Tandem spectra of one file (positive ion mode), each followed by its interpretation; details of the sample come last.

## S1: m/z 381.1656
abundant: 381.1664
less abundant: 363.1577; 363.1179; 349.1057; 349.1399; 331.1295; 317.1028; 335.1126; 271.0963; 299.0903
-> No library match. Formula: undetermined. Losses from the precursor: CH4O to 349.1399. Retention time: 499 s.

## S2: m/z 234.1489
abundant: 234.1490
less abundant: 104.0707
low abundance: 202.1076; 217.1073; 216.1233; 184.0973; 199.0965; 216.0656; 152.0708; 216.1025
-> Tentative composition C14H20NO2+. Another ion of the same compound would help confirm this. Retention time: 499 s.

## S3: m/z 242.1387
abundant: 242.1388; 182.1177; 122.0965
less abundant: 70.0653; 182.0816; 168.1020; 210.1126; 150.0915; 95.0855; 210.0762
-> [M+H]+ of C12H19NO4; best candidate, uncertain: C=C(C)C1CNC(C(=O)OC)C1CC(=O)OC. Likely class: Carboxylic acids and derivatives. Confidence 0.60. Retention time: 500 s.
Fragment ions: 70.0653 C4H8N+ loss of C8H12O4; 95.0855 C7H11+ loss of C5H9NO4; 122.0965 C8H12N+ loss of C4H8O4; 150.0915 C9H12NO+ loss of C3H8O3; 168.1020 C9H14NO2+ loss of C3H6O2; 182.0816 C9H12NO3+ loss of C3H8O; 182.1177 C10H16NO2+ loss of C2H4O2; 210.1126 C11H16NO3+ loss of CH4O; 242.1388 precursor
Chance of each structure for C12H19NO4 [M+H]+: C=C(C)C1CNC(C(=O)OC)C1CC(=O)OC 0.60; not listed 0.40

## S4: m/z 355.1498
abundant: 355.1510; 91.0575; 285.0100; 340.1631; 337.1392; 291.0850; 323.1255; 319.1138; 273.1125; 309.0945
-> Tentative composition C16H23N2O7+. Another ion of the same compound would help confirm this. Retention time: 500 s.

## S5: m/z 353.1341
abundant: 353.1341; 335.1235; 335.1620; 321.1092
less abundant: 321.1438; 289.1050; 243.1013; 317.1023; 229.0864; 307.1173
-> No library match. Formula: undetermined. Losses from the precursor: H2O to 335.1235, CH4O to 321.1092. Retention time: 500 s.

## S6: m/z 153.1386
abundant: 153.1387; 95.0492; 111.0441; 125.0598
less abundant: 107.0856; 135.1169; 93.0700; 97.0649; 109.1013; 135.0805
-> Tentative composition C9H17N2+. This scan alone may not settle the call. Retention time: 501 s.

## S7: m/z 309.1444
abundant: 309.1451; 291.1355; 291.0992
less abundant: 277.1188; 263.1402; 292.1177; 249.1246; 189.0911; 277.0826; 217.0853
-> Tentative composition C15H21N2O5+. Confidence 0.89. Retention time: 501 s.
Fragment ions: 189.0911 C12H13O2+ loss of C3H8N2O3; 217.0853 C13H13O3+ loss of C2H8N2O2; 249.1246 C13H17N2O3+ loss of C2H4O2; 263.1402 C14H19N2O3+ loss of CH2O2; 277.1188 C14H17N2O4+ loss of CH4O; 292.1177 C15H18NO5+ loss of NH3; 309.1451 precursor

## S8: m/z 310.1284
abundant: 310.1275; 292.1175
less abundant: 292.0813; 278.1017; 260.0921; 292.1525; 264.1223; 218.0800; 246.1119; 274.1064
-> C15H20NO6+; most likely C15H19NO6 as [M+H]+. No structure assigned. Confidence 0.85. Retention time: 501 s.
Fragment ions: 246.1119 C14H16NO3+ loss of CH2O2 + H2O; 260.0921 C14H14NO4+ loss of CH6O2; 278.1017 C14H16NO5+ loss of CH4O; 292.1175 C15H18NO5+ loss of H2O; 310.1275 precursor

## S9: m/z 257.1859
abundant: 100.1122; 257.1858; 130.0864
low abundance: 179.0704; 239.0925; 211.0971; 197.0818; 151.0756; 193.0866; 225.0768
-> C13H25N2O3+; most likely C13H24N2O3 as [M+H]+. No structure assigned. Likely class: Carboxylic acids and derivatives. Confidence 0.71. Retention time: 501 s.
Fragment ions: 100.1122 C6H14N+ loss of C7H11NO3; 130.0864 C6H12NO2+ loss of C7H13NO; 257.1858 precursor
Chance of each structure for C13H24N2O3 [M+H]+: CCC(C)C(NC)C(=O)N1CCCC1C(=O)OC (in silico) 0.12; not listed 0.88

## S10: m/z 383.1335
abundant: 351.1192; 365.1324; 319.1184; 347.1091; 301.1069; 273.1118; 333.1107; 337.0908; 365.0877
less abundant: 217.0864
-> C18H23O9+; most likely C18H22O9 as [M+H]+. No structure assigned. This scan alone may not settle the call. Confidence 0.83. Retention time: 502 s.
Fragment ions: 217.0864 C13H13O3+ loss of C5H10O6; 273.1118 C16H17O4+ loss of C2H6O5; 301.1069 C17H17O5+ loss of CH6O4; 319.1184 C17H19O6+ loss of CH2O2 + H2O

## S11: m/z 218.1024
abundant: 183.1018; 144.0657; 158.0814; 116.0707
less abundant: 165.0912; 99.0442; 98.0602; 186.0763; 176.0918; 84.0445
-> C9H16NO5+; most likely C9H15NO5 as [M+H]+. No structure assigned. Likely class: Carboxylic acids and derivatives. Confidence 0.98. Retention time: 503 s.
Fragment ions: 84.0445 C4H6NO+ loss of C5H10O4; 98.0602 C5H8NO+ loss of C4H8O4; 99.0442 C5H7O2+ loss of C4H9NO3; 116.0707 C5H10NO2+ loss of C4H6O3; 144.0657 C6H10NO3+ loss of C3H6O2; 158.0814 C7H12NO3+ loss of C2H4O2; 176.0918 C7H14NO4+ loss of C2H2O; 186.0763 C8H12NO4+ loss of CH4O
Chance of each structure for C9H15NO5 [M+H]+: dimethyl (2S)-2-acetamidopentanedioate, COC(=O)CCC(NC(C)=O)C(=O)OC 0.45; 2-(butanoylamino)pentanedioic acid, CCCC(=O)NC(CCC(=O)O)C(=O)O 0.16; not listed 0.39

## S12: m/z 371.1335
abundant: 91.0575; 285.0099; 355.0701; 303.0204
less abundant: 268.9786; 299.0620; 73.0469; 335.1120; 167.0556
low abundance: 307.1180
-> Likely siloxane background ion. Confidence 0.95. Retention time: 504 s.

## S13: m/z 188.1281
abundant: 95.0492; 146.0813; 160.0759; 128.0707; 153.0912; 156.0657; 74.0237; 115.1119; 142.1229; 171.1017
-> Tentatively 2-amino-4-oxononanoic acid, CCCCCC(=O)CC(N)C(=O)O or a related isomer (C9H17NO3, [M+H]+). Likely class: Carboxylic acids and derivatives. Confidence 0.50. Retention time: 505 s.
Fragment ions: 74.0237 C2H4NO2+ loss of C7H14O; 95.0492 C6H7O+ loss of C3H11NO2; 115.1119 C7H15O+ loss of C2H3NO2; 128.0707 C6H10NO2+ loss of C3H8O; 142.1229 C8H16NO+ loss of CH2O2; 146.0813 C6H12NO3+ loss of C3H6; 153.0912 C9H13O2+ loss of H2O + NH3; 171.1017 C9H15O3+ loss of NH3
Chance of each structure for C9H17NO3 [M+H]+: 2-amino-4-oxononanoic acid, CCCCCC(=O)CC(N)C(=O)O 0.23; not listed 0.77

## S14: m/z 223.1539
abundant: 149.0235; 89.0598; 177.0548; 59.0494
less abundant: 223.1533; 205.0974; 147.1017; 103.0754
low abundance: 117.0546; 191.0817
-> The ion is C10H23O5+. Retention time: 506 s.

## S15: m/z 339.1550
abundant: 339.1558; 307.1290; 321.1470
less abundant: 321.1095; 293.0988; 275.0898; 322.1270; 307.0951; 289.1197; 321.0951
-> Tentative composition C16H23N2O6+. Confidence 0.57. Retention time: 507 s.
Fragment ions: 307.1290 C15H19N2O5+ loss of CH4O; 339.1558 precursor

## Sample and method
Source given for the study: environmental samples
Method: laboratory 24
Material: algae extract 45% in marine DOM
Extract: PPL solid-phase extraction
Study: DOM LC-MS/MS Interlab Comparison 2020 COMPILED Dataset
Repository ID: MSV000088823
